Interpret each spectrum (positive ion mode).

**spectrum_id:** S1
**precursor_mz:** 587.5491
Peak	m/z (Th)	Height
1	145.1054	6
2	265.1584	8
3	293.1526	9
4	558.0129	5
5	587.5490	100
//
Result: Tentative composition C36H72N2NaO2+. This ion alone may not settle the call. Elutes at 559 s.

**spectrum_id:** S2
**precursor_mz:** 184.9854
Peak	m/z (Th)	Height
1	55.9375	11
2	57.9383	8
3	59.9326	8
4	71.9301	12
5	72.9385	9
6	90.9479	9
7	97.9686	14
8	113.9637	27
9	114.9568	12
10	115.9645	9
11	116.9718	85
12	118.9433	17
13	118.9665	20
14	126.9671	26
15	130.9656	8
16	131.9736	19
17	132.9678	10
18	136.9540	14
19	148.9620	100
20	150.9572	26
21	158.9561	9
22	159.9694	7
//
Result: Likely inorganic or metal-containing ion. Estimated probability 0.80. Elutes at 795 s.

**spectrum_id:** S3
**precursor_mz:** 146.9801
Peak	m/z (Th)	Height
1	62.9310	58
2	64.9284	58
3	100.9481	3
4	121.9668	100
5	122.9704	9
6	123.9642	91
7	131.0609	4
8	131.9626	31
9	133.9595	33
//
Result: Likely inorganic or metal-containing ion. Estimated probability 0.80. Elutes at 788 s.

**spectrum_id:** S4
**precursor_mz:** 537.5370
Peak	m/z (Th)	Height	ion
1	254.2451	1
2	281.2952	12	C18H37N2+
3	282.2800	100	C18H36NO+
4	283.2823	19
5	284.2875	1
6	299.3054	19	C18H39N2O+
7	300.3086	5
8	310.3069	1
9	537.5359	4	C34H69N2O2+ precursor
//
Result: Tentatively N-[2-(hexadecanoylamino)ethyl]hexadecanamide, CCCCCCCCCCCCCCCC(=O)NCCNC(=O)CCCCCCCCCCCCCCC or a related isomer (C34H68N2O2, [M+H]+). Likely class: Fatty Acyls. Estimated probability 0.68. Elutes at 718 s.
Possible structures for C34H68N2O2 [M+H]+ (probability): N-[2-(hexadecanoylamino)ethyl]hexadecanamide, CCCCCCCCCCCCCCCC(=O)NCCNC(=O)CCCCCCCCCCCCCCC 0.68; none of these 0.32

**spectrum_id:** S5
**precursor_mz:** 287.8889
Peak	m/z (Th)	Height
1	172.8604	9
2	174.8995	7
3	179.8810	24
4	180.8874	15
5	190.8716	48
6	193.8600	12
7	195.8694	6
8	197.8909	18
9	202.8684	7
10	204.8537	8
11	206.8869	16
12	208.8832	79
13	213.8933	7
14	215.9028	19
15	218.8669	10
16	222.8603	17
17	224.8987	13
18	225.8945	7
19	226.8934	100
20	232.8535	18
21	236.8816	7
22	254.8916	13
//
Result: Likely inorganic or metal-containing ion. Estimated probability 0.80. Elutes at 799 s.

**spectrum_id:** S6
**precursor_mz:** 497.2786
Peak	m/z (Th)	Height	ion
1	303.1825	5
2	441.2170	23	C24H35NaO4P+
3	497.2788	100	C28H43NaO4P+ precursor
//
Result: C28H43NaO4P+; most likely C28H43O4P as [M+Na]+. No structure assigned. Likely class: Organic phosphoric acids and derivatives. This ion alone may not settle the call. Estimated probability 0.84. Elutes at 491 s.

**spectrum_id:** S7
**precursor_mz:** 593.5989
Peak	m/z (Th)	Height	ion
1	195.9701	5
2	263.9615	5
3	309.3240	10
4	310.3105	100	C20H40NO+
5	311.3129	25
6	327.3368	26	C20H43N2O+
7	328.3418	6
8	368.9499	9
9	386.9584	5
//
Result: Tentatively CCCCCCCCCCCCCCCCCC(=O)NCCNC(=O)CCCCCCCCCCCCCCCCC or a related isomer (C38H76N2O2, [M+H]+). This scan alone may not settle the call. Estimated probability 0.69. Elutes at 719 s.
Possible structures for C38H76N2O2 [M+H]+ (probability): CCCCCCCCCCCCCCCCCC(=O)NCCNC(=O)CCCCCCCCCCCCCCCCC 0.69; none of these 0.31

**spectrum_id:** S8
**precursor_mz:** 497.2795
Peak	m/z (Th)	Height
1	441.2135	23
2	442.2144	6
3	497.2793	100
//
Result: Ion formula C28H43NaO4P+; adduct and structure open. This ion alone may not settle the call. Elutes at 490 s.

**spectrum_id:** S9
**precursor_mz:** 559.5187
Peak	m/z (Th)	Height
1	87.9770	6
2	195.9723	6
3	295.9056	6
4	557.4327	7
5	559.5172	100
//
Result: Ion formula C34H68N2NaO2+; adduct and structure open. This ion alone may not settle the call. Elutes at 714 s.

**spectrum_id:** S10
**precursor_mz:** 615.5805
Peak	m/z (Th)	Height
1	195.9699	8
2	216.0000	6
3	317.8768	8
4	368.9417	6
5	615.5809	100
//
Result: Likely inorganic or metal-containing ion. Estimated probability 0.65. Elutes at 713 s.

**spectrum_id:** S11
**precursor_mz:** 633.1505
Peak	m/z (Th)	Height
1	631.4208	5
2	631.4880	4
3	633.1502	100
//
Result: Likely siloxane background ion. This scan alone may not settle the call. Estimated probability 0.93. Elutes at 571 s.

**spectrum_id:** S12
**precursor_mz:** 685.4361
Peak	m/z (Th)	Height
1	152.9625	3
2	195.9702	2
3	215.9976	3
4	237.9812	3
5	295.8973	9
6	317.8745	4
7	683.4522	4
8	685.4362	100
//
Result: Ion formula C42H63NaO4P+; adduct and structure open. This ion alone may not settle the call. Elutes at 703 s.

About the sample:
Source: Coffea arabica
Acquired on: maXis
Latitude and longitude as deposited: 32.87 N, 117.23 W
Caffeine: caffeinated
Extract: ethanol-water (9:1)
Method: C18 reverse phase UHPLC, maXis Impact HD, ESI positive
Material: brewed liquid coffee
Title: Sytem wide MS class 2018 Food group 3 coffee
